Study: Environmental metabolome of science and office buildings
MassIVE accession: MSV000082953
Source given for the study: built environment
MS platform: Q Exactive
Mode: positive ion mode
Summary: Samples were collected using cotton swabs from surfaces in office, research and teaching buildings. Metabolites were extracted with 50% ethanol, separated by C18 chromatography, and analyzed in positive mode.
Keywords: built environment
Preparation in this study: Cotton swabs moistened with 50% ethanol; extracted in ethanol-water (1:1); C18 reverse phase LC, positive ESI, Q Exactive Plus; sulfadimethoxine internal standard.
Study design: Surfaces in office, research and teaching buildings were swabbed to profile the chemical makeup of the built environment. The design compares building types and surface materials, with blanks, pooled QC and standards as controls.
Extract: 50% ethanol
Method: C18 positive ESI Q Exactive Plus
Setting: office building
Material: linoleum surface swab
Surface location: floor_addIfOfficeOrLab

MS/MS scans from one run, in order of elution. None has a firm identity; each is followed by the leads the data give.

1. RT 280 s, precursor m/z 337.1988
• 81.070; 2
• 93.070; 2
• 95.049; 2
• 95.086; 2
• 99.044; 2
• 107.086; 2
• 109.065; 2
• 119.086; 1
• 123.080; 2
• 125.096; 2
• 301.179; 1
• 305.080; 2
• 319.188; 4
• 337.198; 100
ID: Losses from the precursor: H2O to 319.188. Low-mass fragments fit 125.096 C8H13O+, 123.080 C8H11O+, 119.086 C9H11+, 109.065 C7H9O+, 107.086 C8H11+, 99.044 C5H7O2+, 95.086 C7H11+, 95.049 C6H7O+, 93.070 C7H9+, 81.070 C6H9+. Tentative formulas, best first: C17H30NaO5+ (score 0.27, explains 81%).

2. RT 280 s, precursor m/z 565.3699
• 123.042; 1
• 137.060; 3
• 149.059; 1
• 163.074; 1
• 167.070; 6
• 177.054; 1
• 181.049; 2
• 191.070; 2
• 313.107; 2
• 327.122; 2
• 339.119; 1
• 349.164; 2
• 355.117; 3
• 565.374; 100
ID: Low-mass fragments fit 137.060 C8H9O2+.

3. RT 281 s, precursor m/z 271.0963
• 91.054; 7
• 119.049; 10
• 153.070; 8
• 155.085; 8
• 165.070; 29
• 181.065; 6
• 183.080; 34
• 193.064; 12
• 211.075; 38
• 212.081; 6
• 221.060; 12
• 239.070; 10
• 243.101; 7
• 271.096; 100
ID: Tentatively COc1cc(C=Cc2ccc(O)c(C=O)c2)ccc1O or a related isomer (C16H14O4, [M+H]+). Confidence 0.51.
Chance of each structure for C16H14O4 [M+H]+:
- 12% COc1cc(C=Cc2ccc(O)c(C=O)c2)ccc1O
- 5% COc1cc(C=Cc2ccc(O)cc2)cc(C=O)c1O (in silico)
- 83% not listed
Peaks:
- 91.054: C7H7+
- 119.049: C8H7O+
- 153.070: C12H9+
- 155.085: C12H11+
- 165.070: C13H9+
- 181.065: C13H9O+ (loss of C3H6O3)
- 183.080: C13H11O+ (loss of C3H4O3)
- 193.064: C14H9O+ (loss of C2H6O3)
- 211.075: C14H11O2+ (loss of C2H4O2)
- 221.060: C15H9O2+ (loss of CH6O2)
- 239.070: C15H11O3+ (loss of CH4O)
- 243.101: C15H15O3+ (loss of CO)
- 271.096: precursor
